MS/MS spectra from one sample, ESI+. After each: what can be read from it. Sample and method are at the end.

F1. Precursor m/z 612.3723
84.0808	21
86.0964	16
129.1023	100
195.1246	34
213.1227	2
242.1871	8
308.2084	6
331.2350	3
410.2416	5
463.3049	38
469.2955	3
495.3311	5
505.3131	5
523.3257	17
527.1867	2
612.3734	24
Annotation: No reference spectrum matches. Formula: undetermined. By mass alone: 129.1023 C6H13N2O+, 86.0964 C5H12N+, 84.0808 C5H10N+. RT 4.1 min.

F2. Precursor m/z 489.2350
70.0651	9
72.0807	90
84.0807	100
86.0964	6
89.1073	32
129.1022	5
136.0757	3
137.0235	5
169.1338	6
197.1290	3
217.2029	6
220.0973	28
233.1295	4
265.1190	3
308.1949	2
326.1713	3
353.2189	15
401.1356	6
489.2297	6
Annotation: Likely Cepaciachelin, NCCCCNC(=O)C(CCCCNC(=O)c1cccc(O)c1O)NC(=O)c1cccc(O)c1O (C24H32N4O7, [M+H]+). Likely class: Benzene and substituted derivatives. RT 4.1 min.
Chance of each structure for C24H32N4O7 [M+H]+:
Cepaciachelin, NCCCCNC(=O)C(CCCCNC(=O)c1cccc(O)c1O)NC(=O)c1cccc(O)c1O 0.72
something else 0.28
Fragment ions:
70.0651: C4H8N+
72.0807: C4H10N+
84.0807: C5H10N+
86.0964: C5H12N+
89.1073: C4H13N2+
129.1022: C6H13N2O+
137.0235: C7H5O3+
169.1338: C9H17N2O+
217.2029: C10H25N4O+
220.0973: C12H14NO3+
353.2189: C17H29N4O4+ (C7H4O3 lost)
401.1356: C20H21N2O7+ (C4H12N2 lost)
489.2297: precursor

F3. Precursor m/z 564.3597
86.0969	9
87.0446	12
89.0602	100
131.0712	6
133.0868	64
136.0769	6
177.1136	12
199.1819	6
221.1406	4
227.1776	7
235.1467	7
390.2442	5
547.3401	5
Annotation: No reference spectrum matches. Formula: undetermined. By mass alone: 89.0602 C4H9O2+, 87.0446 C4H7O2+, 86.0969 C5H12N+. RT 4.1 min.

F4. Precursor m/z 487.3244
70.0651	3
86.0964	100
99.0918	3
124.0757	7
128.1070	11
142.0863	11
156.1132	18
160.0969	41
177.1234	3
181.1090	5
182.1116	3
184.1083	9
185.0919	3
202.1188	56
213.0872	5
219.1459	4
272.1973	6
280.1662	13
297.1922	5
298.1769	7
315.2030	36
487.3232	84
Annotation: C22H43N6O6+; most likely C22H42N6O6 as [M+H]+. No structure assigned. RT 4.1 min.
Fragment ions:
86.0964: C5H12N+
124.0757: C7H10NO+
128.1070: C7H14NO+
142.0863: C7H12NO2+
156.1132: C7H14N3O+
160.0969: C7H14NO3+
181.1090: C8H13N4O+
184.1083: C8H14N3O2+
202.1188: C8H16N3O3+
213.0872: C9H13N2O4+
272.1973: C13H26N3O3+
280.1662: C14H22N3O3+
297.1922: C14H25N4O3+ (C8H18N2O3 lost)
298.1769: C14H24N3O4+ (C8H19N3O2 lost)
315.2030: C14H27N4O4+ (C8H16N2O2 lost)
487.3232: precursor

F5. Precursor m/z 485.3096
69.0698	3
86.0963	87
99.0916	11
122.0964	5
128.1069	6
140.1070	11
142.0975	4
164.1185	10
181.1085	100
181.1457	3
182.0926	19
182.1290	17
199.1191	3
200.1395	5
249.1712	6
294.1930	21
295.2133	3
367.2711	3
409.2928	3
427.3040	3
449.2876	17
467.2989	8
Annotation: Best ion formula, uncertain: C22H41N6O6+. RT 4.1 min.
Fragment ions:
86.0963: C5H12N+
99.0916: C5H11N2+
122.0964: C8H12N+
128.1069: C7H14NO+
140.1070: C8H14NO+
164.1185: C9H14N3+
181.1085: C8H13N4O+
182.0926: C8H12N3O2+
182.1290: C9H16N3O+
200.1395: C9H18N3O2+
249.1712: C13H21N4O+
294.1930: C14H24N5O2+ (C8H17NO4 lost)
449.2876: C22H37N6O4+ (2 H2O lost)
467.2989: C22H39N6O5+ (H2O lost)

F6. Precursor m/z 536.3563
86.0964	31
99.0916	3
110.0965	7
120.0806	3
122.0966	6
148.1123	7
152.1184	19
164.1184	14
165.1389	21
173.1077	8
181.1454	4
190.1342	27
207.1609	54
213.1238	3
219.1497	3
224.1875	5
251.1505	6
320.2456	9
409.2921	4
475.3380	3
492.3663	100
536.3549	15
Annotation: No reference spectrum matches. Formula: undetermined. Losses from the precursor: CO2 to 492.3663. By mass alone: 173.1077 C11H13N2+, 165.1389 C10H17N2+, 164.1184 C9H14N3+, 152.1184 C8H14N3+, 148.1123 C10H14N+, 122.0966 C8H12N+, 110.0965 C7H12N+, 86.0964 C5H12N+. RT 4.2 min.

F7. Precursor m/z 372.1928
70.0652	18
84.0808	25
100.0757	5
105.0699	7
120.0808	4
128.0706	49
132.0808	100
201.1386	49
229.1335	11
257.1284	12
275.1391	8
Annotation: C20H26N3O4+; most likely C20H25N3O4 as [M+H]+. No structure assigned. Likely class: Carboxylic acids and derivatives. RT 4.2 min.
Fragment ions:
70.0652: C4H8N+
84.0808: C5H10N+
100.0757: C5H10NO+
105.0699: C8H9+
128.0706: C6H10NO2+
132.0808: C9H10N+
201.1386: C13H17N2+ (C7H9NO4 lost)
229.1335: C14H17N2O+ (C6H9NO3 lost)
257.1284: C15H17N2O2+ (C5H9NO2 lost)
275.1391: C15H19N2O3+ (C5H7NO lost)

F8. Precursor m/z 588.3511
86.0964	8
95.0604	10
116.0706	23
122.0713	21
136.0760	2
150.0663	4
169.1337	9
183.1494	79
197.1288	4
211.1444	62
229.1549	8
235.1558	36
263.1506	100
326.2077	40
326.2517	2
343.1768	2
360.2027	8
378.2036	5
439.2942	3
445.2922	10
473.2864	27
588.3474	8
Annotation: Best ion formula, uncertain: C29H46N7O6+. RT 4.2 min.
Fragment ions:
86.0964: C5H12N+
95.0604: C5H7N2+
116.0706: C5H10NO2+
122.0713: C6H8N3+
150.0663: C7H8N3O+
169.1337: C9H17N2O+
183.1494: C10H19N2O+
197.1288: C10H17N2O2+
211.1444: C11H19N2O2+
229.1549: C11H21N2O3+
235.1558: C12H19N4O+
263.1506: C13H19N4O2+
360.2027: C18H26N5O3+
445.2922: C23H37N6O3+ (C6H9NO3 lost)
473.2864: C24H37N6O4+ (C5H9NO2 lost)
588.3474: precursor

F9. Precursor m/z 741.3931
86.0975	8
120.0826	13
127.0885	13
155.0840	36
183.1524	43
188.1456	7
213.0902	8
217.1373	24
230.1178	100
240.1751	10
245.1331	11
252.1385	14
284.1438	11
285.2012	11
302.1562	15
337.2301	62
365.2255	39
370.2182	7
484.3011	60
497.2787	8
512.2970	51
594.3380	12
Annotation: C36H53N8O9+; most likely C36H52N8O9 as [M+H]+. No structure assigned. RT 4.2 min.
Chance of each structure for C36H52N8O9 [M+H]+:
CCC(C)C(NC(=O)C1CCCN1C(=O)CNC(=O)C1CCCN1C(=O)C(N)Cc1ccccc1)C(=O)N1CCCC1C(=O)NC(CC(N)=O)C(=O)O 0.47
something else 0.53
Fragment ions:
213.0902: C14H13O2+
230.1178: C14H16NO2+
240.1751: C17H22N+
245.1331: C19H17+
252.1385: C17H18NO+
284.1438: C21H18N+
337.2301: C11H29N8O4+
497.2787: C32H37N2O3+

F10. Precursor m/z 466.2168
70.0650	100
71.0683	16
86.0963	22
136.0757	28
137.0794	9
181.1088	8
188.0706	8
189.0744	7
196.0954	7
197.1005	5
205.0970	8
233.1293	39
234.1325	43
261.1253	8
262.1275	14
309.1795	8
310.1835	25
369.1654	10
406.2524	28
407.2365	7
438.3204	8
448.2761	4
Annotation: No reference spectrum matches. Formula: undetermined. By mass alone: 136.0757 C8H10NO+, 86.0963 C5H12N+, 70.0650 C4H8N+. RT 4.2 min.

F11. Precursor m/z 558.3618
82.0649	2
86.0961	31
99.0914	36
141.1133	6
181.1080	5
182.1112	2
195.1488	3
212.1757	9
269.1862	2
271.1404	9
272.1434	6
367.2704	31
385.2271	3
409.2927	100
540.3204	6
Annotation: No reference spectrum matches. Formula: undetermined. By mass alone: 141.1133 C6H13N4+, 99.0914 C5H11N2+, 86.0961 C5H12N+. RT 4.3 min.

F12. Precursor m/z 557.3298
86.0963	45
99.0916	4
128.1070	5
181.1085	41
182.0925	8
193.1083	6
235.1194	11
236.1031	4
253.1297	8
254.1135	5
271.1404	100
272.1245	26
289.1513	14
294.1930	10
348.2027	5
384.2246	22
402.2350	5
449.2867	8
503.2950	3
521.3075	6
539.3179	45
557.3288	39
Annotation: C25H45N6O8+; most likely C25H44N6O8 as [M+H]+. No structure assigned. A better scan would help confirm this. RT 4.3 min.
Fragment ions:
86.0963: C5H12N+
128.1070: C7H14NO+
181.1085: C8H13N4O+
182.0925: C8H12N3O2+
193.1083: C9H13N4O+
235.1194: C11H15N4O2+
253.1297: C11H17N4O3+
254.1135: C11H16N3O4+
271.1404: C11H19N4O4+
272.1245: C11H18N3O5+
289.1513: C11H21N4O5+
294.1930: C14H24N5O2+
384.2246: C17H30N5O5+ (C8H15NO3 lost)
402.2350: C17H32N5O6+ (C8H13NO2 lost)
521.3075: C25H41N6O6+ (2 H2O lost)
539.3179: C25H43N6O7+ (H2O lost)
557.3288: precursor

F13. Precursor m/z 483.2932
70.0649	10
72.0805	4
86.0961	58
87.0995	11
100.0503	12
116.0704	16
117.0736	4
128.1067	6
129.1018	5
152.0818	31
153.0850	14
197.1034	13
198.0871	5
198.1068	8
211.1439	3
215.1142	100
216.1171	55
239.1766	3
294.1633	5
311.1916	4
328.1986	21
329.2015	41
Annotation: Best ion formula, uncertain: C22H39N6O6+. RT 4.3 min.
Fragment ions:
70.0649: C4H8N+
86.0961: C5H12N+
100.0503: C3H6N3O+
116.0704: C5H10NO2+
128.1067: C7H14NO+
129.1018: C6H13N2O+
152.0818: C7H10N3O+
197.1034: C8H13N4O2+
198.0871: C8H12N3O3+
215.1142: C8H15N4O3+
328.1986: C14H26N5O4+ (C8H13NO2 lost)

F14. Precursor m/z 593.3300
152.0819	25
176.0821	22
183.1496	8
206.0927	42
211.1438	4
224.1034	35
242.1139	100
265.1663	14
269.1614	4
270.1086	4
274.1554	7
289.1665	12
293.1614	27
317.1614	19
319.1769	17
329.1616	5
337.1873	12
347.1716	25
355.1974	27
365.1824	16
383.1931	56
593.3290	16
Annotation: Best ion formula, uncertain: C26H46N6NaO8+. This ion alone may not settle the call. RT 4.3 min.
Fragment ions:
152.0819: C7H10N3O+
176.0821: C9H10N3O+
183.1496: C10H19N2O+
206.0927: C10H12N3O2+
211.1438: C11H19N2O2+
224.1034: C10H14N3O3+
242.1139: C10H16N3O4+
265.1663: C13H21N4O2+
270.1086: C11H16N3O5+
274.1554: C15H20N3O2+
355.1974: C16H27N4O5+
365.1824: C17H25N4O5+
593.3290: precursor

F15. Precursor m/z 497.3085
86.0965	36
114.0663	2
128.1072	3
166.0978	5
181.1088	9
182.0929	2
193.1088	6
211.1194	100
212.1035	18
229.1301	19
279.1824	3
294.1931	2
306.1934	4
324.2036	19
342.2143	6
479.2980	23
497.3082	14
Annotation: Best ion formula, uncertain: C23H41N6O6+. RT 4.3 min.
Fragment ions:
86.0965: C5H12N+
166.0978: C8H12N3O+
181.1088: C8H13N4O+
193.1088: C9H13N4O+
211.1194: C9H15N4O2+
212.1035: C9H14N3O3+
229.1301: C9H17N4O3+
324.2036: C15H26N5O3+ (C8H15NO3 lost)
342.2143: C15H28N5O4+ (C8H13NO2 lost)
479.2980: C23H39N6O5+ (H2O lost)
497.3082: precursor

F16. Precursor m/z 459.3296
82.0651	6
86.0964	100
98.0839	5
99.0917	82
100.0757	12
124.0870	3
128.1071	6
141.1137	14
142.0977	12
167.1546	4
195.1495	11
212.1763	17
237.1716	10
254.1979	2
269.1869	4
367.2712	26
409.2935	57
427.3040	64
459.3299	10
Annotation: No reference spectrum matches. Candidate ion formulas, none certain: C21H43N6O5+ (100% of fragment height). Losses from the precursor: CH4O to 427.3040. By mass alone: 142.0977 C6H12N3O+, 141.1137 C6H13N4+, 128.1071 C7H14NO+, 100.0757 C5H10NO+, 99.0917 C5H11N2+, 86.0964 C5H12N+, 82.0651 C5H8N+. RT 4.3 min.

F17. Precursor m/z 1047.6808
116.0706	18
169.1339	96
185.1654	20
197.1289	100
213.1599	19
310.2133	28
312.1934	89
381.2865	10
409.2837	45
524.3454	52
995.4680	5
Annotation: C52H91N10O12+; most likely C26H45N5O6 as [2M+H]+. No structure assigned. Likely class: Polypeptides. This ion alone may not settle the call. RT 4.4 min.
Fragment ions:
116.0706: C5H10NO2+
169.1339: C9H17N2O+
185.1654: C10H21N2O+
197.1289: C10H17N2O2+
213.1599: C11H21N2O2+
310.2133: C16H28N3O3+
312.1934: C16H22N7+
381.2865: C20H37N4O3+

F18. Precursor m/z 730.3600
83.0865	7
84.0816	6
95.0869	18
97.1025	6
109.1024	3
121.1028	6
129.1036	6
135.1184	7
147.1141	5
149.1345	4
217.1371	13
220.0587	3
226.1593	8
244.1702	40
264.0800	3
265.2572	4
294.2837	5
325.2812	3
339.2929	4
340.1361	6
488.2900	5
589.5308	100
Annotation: Composition C35H52N7O8S+; not identified further. A better scan would help confirm this. Much of the strong signal is not assigned to this ion. RT 4.4 min.

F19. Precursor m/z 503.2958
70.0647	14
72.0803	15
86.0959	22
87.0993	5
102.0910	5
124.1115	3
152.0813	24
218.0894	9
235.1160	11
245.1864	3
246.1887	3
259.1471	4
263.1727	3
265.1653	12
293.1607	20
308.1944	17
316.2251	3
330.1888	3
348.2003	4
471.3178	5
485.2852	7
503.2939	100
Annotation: C23H40N6NaO5+; most likely C23H40N6O5 as [M+Na]+. No structure assigned. A better scan would help confirm this. RT 4.4 min.
Fragment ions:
70.0647: C4H8N+
72.0803: C4H10N+
86.0959: C5H12N+
102.0910: C5H12NO+
124.1115: C8H14N+
152.0813: C7H10N3O+
245.1864: C12H25N2O3+
263.1727: C13H24N2NaO2+
265.1653: C13H21N4O2+
293.1607: C14H21N4O3+
308.1944: C14H27N3NaO3+ (C9H13N3O2 lost)
316.2251: C18H31NNaO2+ (C5H9N5O3 lost)
330.1888: C15H25N5NaO2+ (C8H15NO3 lost)
348.2003: C15H27N5NaO3+ (C8H13NO2 lost)
485.2852: C23H38N6NaO4+ (H2O lost)
503.2939: precursor

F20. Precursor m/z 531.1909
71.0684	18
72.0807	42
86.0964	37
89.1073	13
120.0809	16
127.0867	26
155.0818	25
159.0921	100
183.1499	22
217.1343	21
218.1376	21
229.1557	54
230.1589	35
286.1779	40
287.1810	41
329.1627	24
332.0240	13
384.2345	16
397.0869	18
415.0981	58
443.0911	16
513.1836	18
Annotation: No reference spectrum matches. Formula: undetermined. By mass alone: 159.0921 C10H11N2+, 155.0818 C7H11N2O2+, 127.0867 C6H11N2O+, 120.0809 C8H10N+, 89.1073 C4H13N2+, 86.0964 C5H12N+, 72.0807 C4H10N+. RT 4.5 min.

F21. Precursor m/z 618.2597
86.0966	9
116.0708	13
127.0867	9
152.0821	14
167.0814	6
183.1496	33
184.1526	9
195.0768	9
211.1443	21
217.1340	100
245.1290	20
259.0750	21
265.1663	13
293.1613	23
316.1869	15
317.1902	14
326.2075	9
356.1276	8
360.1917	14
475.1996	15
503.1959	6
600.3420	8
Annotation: C29H40N5O8S+; most likely C29H39N5O8S as [M+H]+. No structure assigned. Likely class: Polypeptides. A better scan would help confirm this. RT 4.5 min.
Chance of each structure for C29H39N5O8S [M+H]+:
CS(=O)CCC(NC(=O)C1CCC(=O)N1)C(=O)N1CCCC1C(=O)NC(Cc1ccccc1)C(=O)N1CCCC1C(=O)O (in silico) 0.12
something else 0.88
Fragment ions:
86.0966: C5H12N+
116.0708: C5H10NO2+
127.0867: C6H11N2O+
152.0821: C7H10N3O+
167.0814: C8H11N2O2+
183.1496: C10H19N2O+
195.0768: C9H11N2O3+
211.1443: C11H19N2O2+
217.1340: C13H17N2O+
245.1290: C14H17N2O2+
265.1663: C13H21N4O2+
293.1613: C14H21N4O3+
316.1869: C14H26N3O5+
326.2075: C16H28N3O4+
356.1276: C15H22N3O5S+
503.1959: C24H31N4O6S+ (C5H9NO2 lost)

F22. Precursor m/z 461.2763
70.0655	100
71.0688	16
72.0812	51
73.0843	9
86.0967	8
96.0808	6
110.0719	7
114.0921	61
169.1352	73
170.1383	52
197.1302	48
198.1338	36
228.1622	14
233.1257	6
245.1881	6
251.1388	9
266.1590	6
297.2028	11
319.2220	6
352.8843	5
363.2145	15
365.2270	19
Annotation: C22H38N4NaO5+; most likely C22H38N4O5 as [M+Na]+. No structure assigned. This ion alone may not settle the call. RT 4.5 min.
Fragment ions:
70.0655: C4H8N+
72.0812: C4H10N+
86.0967: C5H12N+
96.0808: C6H10N+
110.0719: C5H8N3+
114.0921: C6H12NO+
228.1622: C15H20N2+•
233.1257: C11H18N2NaO2+
245.1881: C15H26NaO+
251.1388: C13H19N2O3+
297.2028: C15H30NaO4+ (C7H8N4O lost)
319.2220: C15H31N2O5+ (C7H7N2Na lost)

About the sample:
Sample origin: Burkholderia
Acquired on: Orbitrap ID-X
Extract: butanol
Method: Orbitrap ID-X LC-MS/MS
Medium: M20
Project: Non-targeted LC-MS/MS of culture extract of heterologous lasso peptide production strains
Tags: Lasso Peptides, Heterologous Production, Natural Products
